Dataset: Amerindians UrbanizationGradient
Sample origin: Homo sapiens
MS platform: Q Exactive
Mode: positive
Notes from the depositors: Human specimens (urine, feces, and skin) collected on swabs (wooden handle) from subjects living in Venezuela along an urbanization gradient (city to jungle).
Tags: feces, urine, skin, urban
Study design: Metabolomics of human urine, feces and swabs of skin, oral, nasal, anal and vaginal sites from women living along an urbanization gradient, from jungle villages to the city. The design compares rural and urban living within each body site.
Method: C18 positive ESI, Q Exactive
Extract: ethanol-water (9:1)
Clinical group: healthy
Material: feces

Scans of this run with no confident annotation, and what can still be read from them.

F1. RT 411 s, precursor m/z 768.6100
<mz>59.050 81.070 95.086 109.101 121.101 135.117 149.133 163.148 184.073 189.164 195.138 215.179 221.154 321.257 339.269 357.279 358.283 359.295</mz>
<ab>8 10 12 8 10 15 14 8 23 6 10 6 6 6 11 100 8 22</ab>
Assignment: Tentatively CC(CCC(=O)O)C1CCC2C3CCC4CC(OC(=O)CCC(C)C5CCC6C7C(O)CC8CC(O)CCC8(C)C7CCC56C)CCC4(C)C3CCC12C or a related isomer (C48H78O6, [M+NH4]+). Class: Steroids and steroid derivatives.
Structure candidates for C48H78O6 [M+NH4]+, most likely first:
- CC(CCC(=O)O)C1CCC2C3CCC4CC(OC(=O)CCC(C)C5CCC6C7C(O)CC8CC(O)CCC8(C)C7CCC56C)CCC4(C)C3CCC12C (0.06)
- CC(CCC(=O)O)C1CCC2C3CCC4CC(OC(=O)CCC(C)C5CCC6C7CC(O)C8CC(O)CCC8(C)C7CCC56C)CCC4(C)C3CCC12C (0.05)
- CC(CCC(=O)OC1CCC2(C)C(C1)CC(O)C1C2CCC2(C)C(C(C)CCC(=O)O)CCC12)C1CCC2C3C(O)CC4CCCCC4(C)C3CCC12C (0.04)
- something else (0.85)
Peak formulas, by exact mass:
- 359.295: C24H39O2+
- 357.279: C24H37O2+
- 339.269: C24H35O+
- 321.257: C24H33+
- 221.154: C14H21O2+
- 215.179: C16H23+
- 195.138: C12H19O2+
- 189.164: C14H21+
- 184.073: C9H12O4+•
- 163.148: C12H19+
- 149.133: C11H17+
- 135.117: C10H15+
- 109.101: C8H13+
- 95.086: C7H11+
- 81.070: C6H9+
- 59.050: C3H7O+

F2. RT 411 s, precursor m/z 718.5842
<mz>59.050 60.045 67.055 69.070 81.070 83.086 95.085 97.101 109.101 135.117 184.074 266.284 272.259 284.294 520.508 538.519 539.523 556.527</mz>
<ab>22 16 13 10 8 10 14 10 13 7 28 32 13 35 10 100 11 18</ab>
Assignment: Tentatively the lipid HexCer 34:0;O3 (C40H79NO9, [M+H]+).
Peak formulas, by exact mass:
- 538.519: C34H68NO3+
- 520.508: C34H66NO2+
- 284.294: C18H38NO+
- 272.259: C16H34NO2+
- 266.284: C18H36N+
- 184.074: C9H12O4+•
- 135.117: C10H15+
- 109.101: C8H13+
- 97.101: C7H13+
- 95.085: C7H11+
- 83.086: C6H11+
- 81.070: C6H9+
- 69.070: C5H9+
- 67.055: C5H7+
- 60.045: C2H6NO+
- 59.050: C3H7O+

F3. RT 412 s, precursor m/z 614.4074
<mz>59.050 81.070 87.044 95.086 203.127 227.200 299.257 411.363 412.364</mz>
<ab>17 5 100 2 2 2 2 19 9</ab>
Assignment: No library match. Formula: undetermined. Small ions: 87.044 C4H7O2+, 59.050 C3H7O+.

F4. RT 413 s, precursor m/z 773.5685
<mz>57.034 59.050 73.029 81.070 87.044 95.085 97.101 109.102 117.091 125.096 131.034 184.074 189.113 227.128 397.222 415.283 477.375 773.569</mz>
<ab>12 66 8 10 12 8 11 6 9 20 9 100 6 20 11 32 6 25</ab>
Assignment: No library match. Formula: undetermined. Small ions: 117.091 C6H13O2+, 109.102 C8H13+, 97.101 C7H13+, 95.085 C7H11+, 87.044 C4H7O2+, 81.070 C6H9+, 73.029 C3H5O2+, 59.050 C3H7O+, 57.034 C3H5O+.

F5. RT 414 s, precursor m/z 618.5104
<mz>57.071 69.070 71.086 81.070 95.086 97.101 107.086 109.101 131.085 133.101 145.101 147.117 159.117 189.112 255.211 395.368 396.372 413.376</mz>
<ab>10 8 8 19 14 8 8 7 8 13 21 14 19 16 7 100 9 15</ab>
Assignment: C38H68NO5+; most likely C38H64O5 as [M+NH4]+. No structure assigned.
Peak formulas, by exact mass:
- 413.376: C29H49O+
- 395.368: C29H47+
- 255.211: C19H27+
- 189.112: C9H17O4+
- 159.117: C12H15+
- 147.117: C11H15+
- 145.101: C11H13+
- 131.085: C10H11+
- 109.101: C8H13+
- 107.086: C8H11+
- 97.101: C7H13+
- 95.086: C7H11+
- 81.070: C6H9+
- 71.086: C5H11+
- 69.070: C5H9+
- 57.071: C4H9+

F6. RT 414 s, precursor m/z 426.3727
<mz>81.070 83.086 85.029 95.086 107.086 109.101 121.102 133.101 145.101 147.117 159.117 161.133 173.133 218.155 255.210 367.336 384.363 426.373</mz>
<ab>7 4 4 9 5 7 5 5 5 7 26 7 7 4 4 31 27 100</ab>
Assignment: Ion formula probably C29H48NO+. Class: Steroids and steroid derivatives.
Structure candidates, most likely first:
- CC(=O)NC1CCC2(C)C(=CC=C3C2CCC2(C)C3CCC2C(C)CCCC(C)C)C1 as [M+H]+ (0.07)
- CC(=O)NC1CC2C3CCC(C(C)CCCC(C)C)C3(C)CCC2C2(C)CCC(O)CC12O as [M+H-2H2O]+ (0.04)
- something else (0.89)
Peak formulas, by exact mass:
- 426.373: C29H48NO+ precursor
- 384.363: C27H46N+ loss of C2H2O
- 367.336: C27H43+ loss of C2H5NO
- 255.210: C19H27+
- 218.155: C14H20NO+
- 173.133: C13H17+
- 161.133: C12H17+
- 159.117: C12H15+
- 147.117: C11H15+
- 145.101: C11H13+
- 109.101: C8H13+
- 107.086: C8H11+
- 95.086: C7H11+
- 83.086: C6H11+
- 81.070: C6H9+

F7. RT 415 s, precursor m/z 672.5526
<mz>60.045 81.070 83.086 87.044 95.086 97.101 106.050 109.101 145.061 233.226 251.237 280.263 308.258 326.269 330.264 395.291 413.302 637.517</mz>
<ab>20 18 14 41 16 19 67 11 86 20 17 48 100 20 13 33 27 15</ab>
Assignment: Tentatively CC(C)CCCCCCCCCCCC(=O)OC(CCCCCCCCCCCC(C)C)CC(=O)NCC(=O)NC(CO)C(=O)O or a related isomer (C37H70N2O7, [M+NH4]+). Class: Carboxylic acids and derivatives.
Structure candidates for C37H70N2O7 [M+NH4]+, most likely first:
- CC(C)CCCCCCCCCCCC(=O)OC(CCCCCCCCCCCC(C)C)CC(=O)NCC(=O)NC(CO)C(=O)O (0.20)
- something else (0.80)
Peak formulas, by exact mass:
- 637.517: C37H69N2O6+ loss of H2O + NH3
- 413.302: C22H41N2O5+
- 330.264: C18H36NO4+
- 326.269: C19H36NO3+
- 308.258: C19H34NO2+
- 280.263: C18H34NO+
- 251.237: C17H31O+
- 233.226: C17H29+
- 145.061: C5H9N2O3+
- 109.101: C8H13+
- 106.050: C3H8NO3+
- 97.101: C7H13+
- 95.086: C7H11+
- 87.044: C4H7O2+
- 83.086: C6H11+
- 81.070: C6H9+
- 60.045: C2H6NO+

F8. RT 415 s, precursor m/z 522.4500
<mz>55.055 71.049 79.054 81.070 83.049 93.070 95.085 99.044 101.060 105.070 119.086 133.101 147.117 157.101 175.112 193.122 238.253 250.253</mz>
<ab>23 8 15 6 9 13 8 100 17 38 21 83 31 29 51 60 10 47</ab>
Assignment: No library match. Ranked ion formulas (unconfirmed): C32H60NO4+, score 0.68. Under C32H60NO4+: peaks explained: 250.253 C17H32N+, 238.253 C16H32N+, 193.122 C12H17O2+, 175.112 C12H15O+, 157.101 C12H13+, 147.117 C11H15+, 119.086 C9H11+, 105.070 C8H9+, 101.060 C5H9O2+, 99.044 C5H7O2+, 95.085 C7H11+, 93.070 C7H9+, 83.049 C5H7O+, 81.070 C6H9+, 79.054 C6H7+, 71.049 C4H7O+, 55.055 C4H7+.
